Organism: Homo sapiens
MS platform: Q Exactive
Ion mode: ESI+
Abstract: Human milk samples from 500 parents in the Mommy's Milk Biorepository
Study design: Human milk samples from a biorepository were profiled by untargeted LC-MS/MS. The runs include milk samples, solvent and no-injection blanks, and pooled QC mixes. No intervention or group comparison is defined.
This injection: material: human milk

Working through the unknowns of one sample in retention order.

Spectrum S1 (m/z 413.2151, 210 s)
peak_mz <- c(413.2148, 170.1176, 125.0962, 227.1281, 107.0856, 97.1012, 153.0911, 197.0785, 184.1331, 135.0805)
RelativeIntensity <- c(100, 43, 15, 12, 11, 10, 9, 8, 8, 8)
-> Likely formula C19H34O8 ([M+Na]+, ion C19H34NaO8+). This ion alone may not settle the call.
Peak formulas, by exact mass: m/z 413.2148 C19H34NaO8+ precursor | m/z 227.1281 C12H19O4+ | m/z 197.0785 C8H14NaO4+ | m/z 153.0911 C9H13O2+ | m/z 135.0805 C9H11O+ | m/z 125.0962 C8H13O+ | m/z 107.0856 C8H11+ | m/z 97.1012 C7H13+

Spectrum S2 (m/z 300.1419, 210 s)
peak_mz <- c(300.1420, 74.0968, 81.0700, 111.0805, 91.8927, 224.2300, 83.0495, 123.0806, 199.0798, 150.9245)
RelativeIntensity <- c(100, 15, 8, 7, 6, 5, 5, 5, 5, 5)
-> Formula candidates: C18H22NOS+ 0.61. The first would be C18H21NOS as [M+H]+. Assuming C18H22NOS+: peaks explained: 123.0806 C8H11O+, 111.0805 C7H11O+, 83.0495 C5H7O+, 81.0700 C6H9+, 74.0968 C4H12N+.

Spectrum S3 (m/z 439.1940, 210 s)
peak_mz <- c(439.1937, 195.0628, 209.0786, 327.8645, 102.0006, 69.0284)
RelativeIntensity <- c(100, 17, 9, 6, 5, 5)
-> Ion formula probably C20H32NaO9+.
Peak formulas, by exact mass: m/z 439.1937 C20H32NaO9+ precursor | m/z 209.0786 C9H14NaO4+ | m/z 195.0628 C8H12NaO4+

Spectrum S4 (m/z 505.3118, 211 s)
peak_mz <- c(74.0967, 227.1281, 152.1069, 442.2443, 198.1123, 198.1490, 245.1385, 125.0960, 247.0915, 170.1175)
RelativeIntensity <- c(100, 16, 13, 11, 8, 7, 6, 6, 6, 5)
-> Formula candidates: C24H45N2O9+ 0.61. Assuming C24H45N2O9+: main product ions: 442.2443 C22H36NO8+, 245.1385 C12H21O5+, 227.1281 C12H19O4+, 198.1490 C11H20NO2+, 198.1123 C10H16NO3+, 170.1175 C9H16NO2+, 152.1069 C9H14NO+, 125.0960 C8H13O+, 74.0967 C4H12N+.

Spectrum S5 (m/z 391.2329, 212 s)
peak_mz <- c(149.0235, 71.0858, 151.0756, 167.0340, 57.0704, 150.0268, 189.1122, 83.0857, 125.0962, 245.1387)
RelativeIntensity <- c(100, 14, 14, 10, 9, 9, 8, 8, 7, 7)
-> Ion formula probably C19H35O8+.
Peak formulas, by exact mass: m/z 245.1387 C12H21O5+ | m/z 189.1122 C9H17O4+ | m/z 167.0340 C8H7O4+ | m/z 151.0756 C9H11O2+ | m/z 149.0235 C8H5O3+ | m/z 125.0962 C8H13O+ | m/z 83.0857 C6H11+ | m/z 71.0858 C5H11+ | m/z 57.0704 C4H9+

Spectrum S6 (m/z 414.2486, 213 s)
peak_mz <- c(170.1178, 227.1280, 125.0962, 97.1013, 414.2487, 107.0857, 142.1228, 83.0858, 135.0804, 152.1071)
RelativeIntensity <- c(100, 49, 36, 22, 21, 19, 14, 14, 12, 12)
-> Ion formula probably C21H36NO7+. This ion alone may not settle the call.
Peak formulas, by exact mass: m/z 414.2487 C21H36NO7+ precursor | m/z 227.1280 C12H19O4+ | m/z 170.1178 C9H16NO2+ | m/z 152.1071 C9H14NO+ | m/z 142.1228 C8H16NO+ | m/z 135.0804 C9H11O+ | m/z 125.0962 C8H13O+ | m/z 107.0857 C8H11+ | m/z 97.1013 C7H13+ | m/z 83.0858 C6H11+

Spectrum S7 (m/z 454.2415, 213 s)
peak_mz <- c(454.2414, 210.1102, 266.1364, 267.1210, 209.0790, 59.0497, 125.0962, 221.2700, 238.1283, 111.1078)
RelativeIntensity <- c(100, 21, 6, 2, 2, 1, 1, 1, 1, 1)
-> Likely formula C21H37NO8 ([M+Na]+, ion C21H37NNaO8+). This ion alone may not settle the call.
Peak formulas, by exact mass: m/z 454.2414 C21H37NNaO8+ precursor | m/z 267.1210 C12H20NaO5+ | m/z 266.1364 C12H21NNaO4+ | m/z 238.1283 C9H20NO6+ | m/z 210.1102 C9H17NNaO3+ | m/z 209.0790 C9H14NaO4+ | m/z 125.0962 C8H13O+ | m/z 59.0497 C3H7O+

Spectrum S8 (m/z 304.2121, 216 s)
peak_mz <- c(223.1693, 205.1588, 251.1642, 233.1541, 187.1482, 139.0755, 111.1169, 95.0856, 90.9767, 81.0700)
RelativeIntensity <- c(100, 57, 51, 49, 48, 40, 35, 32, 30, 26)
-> Ion formula probably C15H30NO5+.
Peak formulas, by exact mass: m/z 251.1642 C15H23O3+ (loss of 2 H2O + NH3) | m/z 233.1541 C15H21O2+ (loss of H9NO3) | m/z 223.1693 C14H23O2+ (loss of CH7NO3) | m/z 205.1588 C14H21O+ (loss of CH9NO4) | m/z 187.1482 C14H19+ | m/z 139.0755 C8H11O2+ | m/z 111.1169 C8H15+ | m/z 95.0856 C7H11+ | m/z 81.0700 C6H9+

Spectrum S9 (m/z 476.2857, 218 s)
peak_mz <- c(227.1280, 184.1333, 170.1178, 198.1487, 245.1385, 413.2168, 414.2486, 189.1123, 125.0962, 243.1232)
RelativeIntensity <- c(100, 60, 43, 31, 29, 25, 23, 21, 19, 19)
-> Ion formula probably C23H42NO9+.
Peak formulas, by exact mass: m/z 414.2486 C21H36NO7+ (loss of C2H6O2) | m/z 413.2168 C21H33O8+ (loss of C2H9NO) | m/z 245.1385 C12H21O5+ | m/z 243.1232 C12H19O5+ | m/z 227.1280 C12H19O4+ | m/z 198.1487 C11H20NO2+ | m/z 189.1123 C9H17O4+ | m/z 184.1333 C10H18NO2+ | m/z 170.1178 C9H16NO2+ | m/z 125.0962 C8H13O+

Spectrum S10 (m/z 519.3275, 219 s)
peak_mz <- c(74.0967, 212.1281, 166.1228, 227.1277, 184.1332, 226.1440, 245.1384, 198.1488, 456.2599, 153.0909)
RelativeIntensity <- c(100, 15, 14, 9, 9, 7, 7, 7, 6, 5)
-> Formula candidates: C25H47N2O9+ 0.64. Assuming C25H47N2O9+: fragment formulas: 456.2599 C23H38NO8+, 245.1384 C12H21O5+, 227.1277 C12H19O4+, 226.1440 C12H20NO3+, 212.1281 C11H18NO3+, 198.1488 C11H20NO2+, 184.1332 C10H18NO2+, 166.1228 C10H16NO+, 153.0909 C9H13O2+, 74.0967 C4H12N+.

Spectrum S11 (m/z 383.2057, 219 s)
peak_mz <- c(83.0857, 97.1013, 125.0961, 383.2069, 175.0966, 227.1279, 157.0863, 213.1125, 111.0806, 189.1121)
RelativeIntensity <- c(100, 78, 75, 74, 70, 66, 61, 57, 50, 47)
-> Formula candidates: C20H31O7+ 0.46. Low-mass fragments fit 157.0863 C8H13O3+, 125.0961 C8H13O+, 111.0806 C7H11O+, 97.1013 C7H13+, 83.0857 C6H11+.

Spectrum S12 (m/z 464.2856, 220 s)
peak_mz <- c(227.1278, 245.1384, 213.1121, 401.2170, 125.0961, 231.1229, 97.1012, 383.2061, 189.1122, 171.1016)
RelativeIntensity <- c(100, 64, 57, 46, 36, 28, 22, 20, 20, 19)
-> Ion formula probably C22H42NO9+.
Peak formulas, by exact mass: m/z 401.2170 C20H33O8+ (loss of C2H9NO) | m/z 383.2061 C20H31O7+ (loss of C2H11NO2) | m/z 245.1384 C12H21O5+ | m/z 231.1229 C11H19O5+ | m/z 227.1278 C12H19O4+ | m/z 213.1121 C11H17O4+ | m/z 189.1122 C9H17O4+ | m/z 171.1016 C9H15O3+ | m/z 125.0961 C8H13O+ | m/z 97.1012 C7H13+

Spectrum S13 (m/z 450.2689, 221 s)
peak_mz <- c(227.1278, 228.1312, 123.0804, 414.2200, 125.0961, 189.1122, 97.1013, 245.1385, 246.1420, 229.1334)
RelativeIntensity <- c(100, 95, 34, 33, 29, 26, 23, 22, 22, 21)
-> Ion formula probably C21H40NO9+.
Peak formulas, by exact mass: m/z 245.1385 C12H21O5+ | m/z 227.1278 C12H19O4+ | m/z 189.1122 C9H17O4+ | m/z 125.0961 C8H13O+ | m/z 123.0804 C8H11O+ | m/z 97.1013 C7H13+

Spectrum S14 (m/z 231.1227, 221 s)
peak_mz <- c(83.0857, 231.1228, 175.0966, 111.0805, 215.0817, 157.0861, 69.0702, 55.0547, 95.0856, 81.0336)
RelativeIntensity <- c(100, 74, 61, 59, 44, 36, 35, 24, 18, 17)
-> Likely formula C11H18O5 ([M+H]+, ion C11H19O5+).
Ranked candidates for C11H18O5 [M+H]+: 8-(oxiran-2-ylmethoxy)-8-oxooctanoic acid, O=C(O)CCCCCCC(=O)OCC1CO1: 0.29 | other: 0.71
Peak formulas, by exact mass: m/z 231.1228 C11H19O5+ precursor | m/z 175.0966 C8H15O4+ (loss of C3H4O) | m/z 157.0861 C8H13O3+ (loss of C3H6O2) | m/z 111.0805 C7H11O+ | m/z 95.0856 C7H11+ | m/z 83.0857 C6H11+ | m/z 81.0336 C5H5O+ | m/z 69.0702 C5H9+ | m/z 55.0547 C4H7+

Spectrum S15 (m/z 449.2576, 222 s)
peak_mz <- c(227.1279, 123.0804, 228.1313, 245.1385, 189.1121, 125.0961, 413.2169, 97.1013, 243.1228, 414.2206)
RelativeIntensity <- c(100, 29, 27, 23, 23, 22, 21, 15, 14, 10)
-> Low-mass fragments fit 125.0961 C8H13O+, 123.0804 C8H11O+, 97.1013 C7H13+.

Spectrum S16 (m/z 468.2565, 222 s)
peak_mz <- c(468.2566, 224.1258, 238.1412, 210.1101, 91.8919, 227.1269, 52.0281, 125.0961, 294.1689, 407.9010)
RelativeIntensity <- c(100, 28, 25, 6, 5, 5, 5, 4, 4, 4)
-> Likely formula C22H39NO8 ([M+Na]+, ion C22H39NNaO8+). This ion alone may not settle the call.
Peak formulas, by exact mass: m/z 468.2566 C22H39NNaO8+ precursor | m/z 238.1412 C11H21NNaO3+ | m/z 224.1258 C10H19NNaO3+ | m/z 210.1101 C9H17NNaO3+ | m/z 125.0961 C8H13O+

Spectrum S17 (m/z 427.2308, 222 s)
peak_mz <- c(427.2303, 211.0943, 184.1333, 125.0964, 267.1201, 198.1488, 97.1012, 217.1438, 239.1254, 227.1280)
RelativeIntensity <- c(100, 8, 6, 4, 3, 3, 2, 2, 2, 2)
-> Ion formula probably C20H36NaO8+.
Peak formulas, by exact mass: m/z 427.2303 C20H36NaO8+ precursor | m/z 267.1201 C12H20NaO5+ | m/z 239.1254 C11H20NaO4+ | m/z 227.1280 C12H19O4+ | m/z 217.1438 C11H21O4+ | m/z 211.0943 C9H16NaO4+ | m/z 125.0964 C8H13O+ | m/z 97.1012 C7H13+

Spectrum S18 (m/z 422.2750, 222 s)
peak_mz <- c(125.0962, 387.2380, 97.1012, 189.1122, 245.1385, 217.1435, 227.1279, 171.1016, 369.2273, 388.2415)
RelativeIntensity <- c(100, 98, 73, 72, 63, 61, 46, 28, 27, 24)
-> Ion formula probably C20H40NO8+.
Peak formulas, by exact mass: m/z 387.2380 C20H35O7+ (loss of H2O + NH3) | m/z 369.2273 C20H33O6+ (loss of 2 H2O + NH3) | m/z 245.1385 C12H21O5+ | m/z 227.1279 C12H19O4+ | m/z 217.1435 C11H21O4+ | m/z 189.1122 C9H17O4+ | m/z 171.1016 C9H15O3+ | m/z 125.0962 C8H13O+ | m/z 97.1012 C7H13+

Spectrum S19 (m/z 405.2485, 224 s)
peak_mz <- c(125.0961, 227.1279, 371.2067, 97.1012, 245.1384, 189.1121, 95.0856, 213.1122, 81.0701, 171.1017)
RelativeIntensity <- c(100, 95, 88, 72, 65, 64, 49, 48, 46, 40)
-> Ion formula probably C20H37O8+.
Peak formulas, by exact mass: m/z 371.2067 C19H31O7+ (loss of CH6O) | m/z 245.1384 C12H21O5+ | m/z 227.1279 C12H19O4+ | m/z 213.1122 C11H17O4+ | m/z 189.1121 C9H17O4+ | m/z 171.1017 C9H15O3+ | m/z 125.0961 C8H13O+ | m/z 97.1012 C7H13+ | m/z 95.0856 C7H11+ | m/z 81.0701 C6H9+

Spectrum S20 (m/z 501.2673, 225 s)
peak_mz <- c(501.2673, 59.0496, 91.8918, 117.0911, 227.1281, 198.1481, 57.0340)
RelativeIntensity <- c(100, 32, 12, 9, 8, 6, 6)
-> Low-mass fragments fit 117.0911 C6H13O2+, 59.0496 C3H7O+, 57.0340 C3H5O+.

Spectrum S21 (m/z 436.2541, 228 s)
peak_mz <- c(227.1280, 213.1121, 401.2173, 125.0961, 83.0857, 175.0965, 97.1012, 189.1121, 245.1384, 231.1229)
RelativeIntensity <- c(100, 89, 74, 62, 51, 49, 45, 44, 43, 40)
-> Ion formula probably C20H38NO9+.
Peak formulas, by exact mass: m/z 401.2173 C20H33O8+ (loss of H2O + NH3) | m/z 245.1384 C12H21O5+ | m/z 231.1229 C11H19O5+ | m/z 227.1280 C12H19O4+ | m/z 213.1121 C11H17O4+ | m/z 189.1121 C9H17O4+ | m/z 175.0965 C8H15O4+ | m/z 125.0961 C8H13O+ | m/z 97.1012 C7H13+ | m/z 83.0857 C6H11+

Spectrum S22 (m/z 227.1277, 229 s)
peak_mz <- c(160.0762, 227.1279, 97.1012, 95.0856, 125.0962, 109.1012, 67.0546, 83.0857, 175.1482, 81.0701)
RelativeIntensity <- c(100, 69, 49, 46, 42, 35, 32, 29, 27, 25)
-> Ion formula C12H19O4+; adduct and structure open. Possibly formed in the source.
Peak formulas, by exact mass: m/z 227.1279 C12H19O4+ precursor | m/z 125.0962 C8H13O+ | m/z 109.1012 C8H13+ | m/z 97.1012 C7H13+ | m/z 95.0856 C7H11+ | m/z 83.0857 C6H11+ | m/z 81.0701 C6H9+ | m/z 67.0546 C5H7+

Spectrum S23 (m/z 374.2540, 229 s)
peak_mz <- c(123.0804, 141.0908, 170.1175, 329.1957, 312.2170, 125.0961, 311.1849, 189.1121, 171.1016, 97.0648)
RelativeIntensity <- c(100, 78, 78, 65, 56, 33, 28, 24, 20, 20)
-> Ion formula probably C19H36NO6+.
Ranked candidates for C19H32O6 [M+NH4]+: Octalactin A, CC(C)C(O)CC1OC1(C)C(=O)C(C)C1CCC(C)C(O)CC(=O)O1: 0.14 | other: 0.86
Peak formulas, by exact mass: m/z 329.1957 C17H29O6+ (loss of C2H7N) | m/z 312.2170 C17H30NO4+ (loss of C2H6O2) | m/z 311.1849 C17H27O5+ (loss of C2H9NO) | m/z 189.1121 C9H17O4+ | m/z 171.1016 C9H15O3+ | m/z 170.1175 C9H16NO2+ | m/z 141.0908 C8H13O2+ | m/z 125.0961 C8H13O+ | m/z 123.0804 C8H11O+ | m/z 97.0648 C6H9O+

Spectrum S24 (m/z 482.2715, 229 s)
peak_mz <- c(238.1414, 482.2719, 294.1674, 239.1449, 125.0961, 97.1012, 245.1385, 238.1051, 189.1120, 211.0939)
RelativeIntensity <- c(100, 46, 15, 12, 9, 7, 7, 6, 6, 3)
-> Ion formula probably C23H41NNaO8+. This ion alone may not settle the call.
Peak formulas, by exact mass: m/z 482.2719 C23H41NNaO8+ precursor | m/z 294.1674 C14H25NNaO4+ | m/z 245.1385 C12H21O5+ | m/z 238.1414 C11H21NNaO3+ | m/z 238.1051 C10H17NNaO4+ | m/z 189.1120 C9H17O4+ | m/z 125.0961 C8H13O+ | m/z 97.1012 C7H13+

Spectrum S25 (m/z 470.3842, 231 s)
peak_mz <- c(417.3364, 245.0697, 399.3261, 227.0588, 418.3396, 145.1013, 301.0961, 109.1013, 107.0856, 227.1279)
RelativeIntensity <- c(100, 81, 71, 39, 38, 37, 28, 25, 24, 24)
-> Ion formula probably C27H52NO5+.
Ranked candidates for C27H48O5 [M+NH4]+: Latimerol, CC(CCCC(CO)CO)C1CCC2C3C(O)CC4CC(O)CCC4(C)C3CC(O)C12C: 0.10 | 5beta-cholestane-3alpha,7alpha,12alpha,24,26-pentol, CC(CO)C(O)CCC(C)C1CCC2C3C(O)CC4CC(O)CCC4(C)C3CC(O)C12C: 0.03 | other: 0.87
Peak formulas, by exact mass: m/z 417.3364 C27H45O3+ (loss of 2 H2O + NH3) | m/z 399.3261 C27H43O2+ (loss of H9NO3) | m/z 227.1279 C12H19O4+ | m/z 145.1013 C11H13+ | m/z 109.1013 C8H13+ | m/z 107.0856 C8H11+

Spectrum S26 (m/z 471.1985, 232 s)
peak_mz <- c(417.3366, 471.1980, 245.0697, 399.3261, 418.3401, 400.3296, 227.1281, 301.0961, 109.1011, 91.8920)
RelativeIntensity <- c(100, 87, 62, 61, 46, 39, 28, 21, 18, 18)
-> Ion formula probably C21H36KO9+. This ion alone may not settle the call. Some main peaks are unassigned, so the spectrum may be mixed.

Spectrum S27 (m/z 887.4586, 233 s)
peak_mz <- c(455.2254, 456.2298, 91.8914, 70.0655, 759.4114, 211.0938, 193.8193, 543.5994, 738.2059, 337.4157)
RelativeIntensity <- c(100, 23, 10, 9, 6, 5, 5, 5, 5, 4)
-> Ion formula probably C42H72NaO18+.
Peak formulas, by exact mass: m/z 455.2254 C21H36NaO9+ | m/z 211.0938 C9H16NaO4+

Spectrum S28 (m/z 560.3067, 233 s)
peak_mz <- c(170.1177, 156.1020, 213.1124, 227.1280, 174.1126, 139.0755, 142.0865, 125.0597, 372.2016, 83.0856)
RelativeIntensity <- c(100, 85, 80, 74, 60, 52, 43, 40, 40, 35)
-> Formula candidates: C27H46NO11+ 0.85. Assuming C27H46NO11+: main product ions: 372.2016 C18H30NO7+, 227.1280 C12H19O4+, 213.1124 C11H17O4+, 174.1126 C8H16NO3+, 170.1177 C9H16NO2+, 156.1020 C8H14NO2+, 139.0755 C8H11O2+, 125.0597 C7H9O2+, 83.0856 C6H11+.

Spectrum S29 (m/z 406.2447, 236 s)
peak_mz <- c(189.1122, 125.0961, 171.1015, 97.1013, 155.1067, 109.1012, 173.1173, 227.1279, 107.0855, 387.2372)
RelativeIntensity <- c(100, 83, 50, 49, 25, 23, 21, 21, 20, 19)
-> Formula candidates: C19H36NO8+ 0.19. Low-mass fragments fit 173.1173 C9H17O3+, 171.1015 C9H15O3+, 155.1067 C9H15O2+, 125.0961 C8H13O+, 109.1012 C8H13+, 107.0855 C8H11+, 97.1013 C7H13+.

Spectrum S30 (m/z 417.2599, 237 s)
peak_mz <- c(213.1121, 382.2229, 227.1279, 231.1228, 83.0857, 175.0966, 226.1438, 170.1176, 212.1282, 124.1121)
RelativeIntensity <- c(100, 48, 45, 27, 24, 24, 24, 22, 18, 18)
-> Ion formula probably C20H37N2O7+.
Peak formulas, by exact mass: m/z 382.2229 C20H32NO6+ (loss of H2O + NH3) | m/z 231.1228 C11H19O5+ | m/z 227.1279 C12H19O4+ | m/z 226.1438 C12H20NO3+ | m/z 213.1121 C11H17O4+ | m/z 212.1282 C11H18NO3+ | m/z 175.0966 C8H15O4+ | m/z 170.1176 C9H16NO2+ | m/z 124.1121 C8H14N+ | m/z 83.0857 C6H11+
